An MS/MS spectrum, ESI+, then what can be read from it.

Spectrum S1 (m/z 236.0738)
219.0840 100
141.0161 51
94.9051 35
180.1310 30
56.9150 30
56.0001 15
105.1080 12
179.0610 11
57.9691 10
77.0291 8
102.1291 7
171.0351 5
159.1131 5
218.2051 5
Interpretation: Best ion formula, uncertain: C12H14NO2S+. This scan alone may not settle the call. Much of the strong signal is not assigned to this ion. Eluted at 2341 s.

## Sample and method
Sample origin: Homo sapiens
Instrument: Orbitrap Eclipse
Method: MS/MS in quadrupole linear ion trap
Material: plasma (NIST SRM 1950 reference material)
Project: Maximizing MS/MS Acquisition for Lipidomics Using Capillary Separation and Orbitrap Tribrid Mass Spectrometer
